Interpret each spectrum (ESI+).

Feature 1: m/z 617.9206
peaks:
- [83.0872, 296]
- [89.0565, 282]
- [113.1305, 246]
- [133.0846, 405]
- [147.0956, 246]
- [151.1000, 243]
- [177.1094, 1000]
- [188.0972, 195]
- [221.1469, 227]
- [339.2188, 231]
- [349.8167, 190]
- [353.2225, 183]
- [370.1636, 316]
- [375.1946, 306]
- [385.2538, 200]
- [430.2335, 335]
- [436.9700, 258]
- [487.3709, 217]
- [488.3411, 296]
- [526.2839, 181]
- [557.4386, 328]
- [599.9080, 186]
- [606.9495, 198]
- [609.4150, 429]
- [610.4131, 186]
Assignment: Mass differences fit H2O to 599.9080. By mass alone: 83.0872 C6H11+. Formula: undetermined. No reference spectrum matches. Retention time: 8.2 min.

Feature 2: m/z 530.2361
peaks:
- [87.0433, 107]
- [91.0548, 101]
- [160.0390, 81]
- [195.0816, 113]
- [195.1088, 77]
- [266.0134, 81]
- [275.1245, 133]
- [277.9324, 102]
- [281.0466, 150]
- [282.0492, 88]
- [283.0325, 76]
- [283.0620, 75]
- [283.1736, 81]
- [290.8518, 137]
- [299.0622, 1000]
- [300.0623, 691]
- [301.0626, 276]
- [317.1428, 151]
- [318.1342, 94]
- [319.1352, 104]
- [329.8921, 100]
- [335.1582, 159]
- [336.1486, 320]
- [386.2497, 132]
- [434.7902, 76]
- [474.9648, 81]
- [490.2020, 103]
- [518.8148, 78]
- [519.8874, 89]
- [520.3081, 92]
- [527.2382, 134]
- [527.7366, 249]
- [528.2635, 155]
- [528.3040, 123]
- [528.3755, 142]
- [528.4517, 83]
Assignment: By mass alone: 91.0548 C7H7+, 87.0433 C4H7O2+. Formula: undetermined. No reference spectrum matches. Retention time: 7.0 min.

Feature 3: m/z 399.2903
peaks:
- [179.1777, 60]
- [195.1150, 117]
- [222.1374, 126]
- [271.9262, 111]
- [274.8853, 133]
- [309.2778, 64]
- [311.3003, 227]
- [339.2625, 1000, "C22H36NaO+ (C2H4O2 lost)"]
- [340.2580, 94]
- [343.2309, 63]
Assignment: Best ion formula, uncertain: C24H40NaO3+. This ion alone may not settle the call. Retention time: 6.8 min.

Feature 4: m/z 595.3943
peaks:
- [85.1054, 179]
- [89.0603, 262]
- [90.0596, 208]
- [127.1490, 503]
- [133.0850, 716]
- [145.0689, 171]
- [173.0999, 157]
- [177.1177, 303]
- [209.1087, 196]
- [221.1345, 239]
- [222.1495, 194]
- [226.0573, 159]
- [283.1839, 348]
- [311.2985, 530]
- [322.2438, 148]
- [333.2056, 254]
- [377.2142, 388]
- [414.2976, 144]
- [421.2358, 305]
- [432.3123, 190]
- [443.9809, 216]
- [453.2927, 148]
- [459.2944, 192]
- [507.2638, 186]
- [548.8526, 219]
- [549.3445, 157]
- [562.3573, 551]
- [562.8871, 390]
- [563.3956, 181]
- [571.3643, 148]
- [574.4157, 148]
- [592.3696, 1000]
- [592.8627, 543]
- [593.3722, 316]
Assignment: By mass alone: 127.1490 C9H19+, 89.0603 C4H9O2+. Often a marker: 89.0603 (polyethylene glycol unit); isomers are possible. Formula: undetermined. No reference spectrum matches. Retention time: 7.6 min.

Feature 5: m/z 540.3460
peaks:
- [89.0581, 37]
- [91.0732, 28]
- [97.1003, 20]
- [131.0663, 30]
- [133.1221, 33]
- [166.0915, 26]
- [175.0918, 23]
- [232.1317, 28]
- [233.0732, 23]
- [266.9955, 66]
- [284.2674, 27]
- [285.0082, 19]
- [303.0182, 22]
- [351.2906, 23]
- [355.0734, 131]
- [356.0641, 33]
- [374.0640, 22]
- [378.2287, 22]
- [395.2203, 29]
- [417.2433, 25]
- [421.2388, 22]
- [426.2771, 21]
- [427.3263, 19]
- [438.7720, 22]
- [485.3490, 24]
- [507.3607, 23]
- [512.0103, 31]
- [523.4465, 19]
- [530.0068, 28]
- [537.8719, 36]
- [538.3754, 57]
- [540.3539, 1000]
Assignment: By mass alone: 133.1221 C7H17O2+, 97.1003 C7H13+, 89.0581 C4H9O2+. Often a marker: 89.0581 (polyethylene glycol unit); isomers are possible. Formula: undetermined. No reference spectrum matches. Retention time: 7.7 min.

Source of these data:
Organism: Homo sapiens
Mass spectrometer: maXis
Clinical group: healthy
Method: C18 reverse phase, ESI positive, maXis
Material: facial skin swab
Extract: ethanol-water 1:1
Dataset: Shiseido skin samples
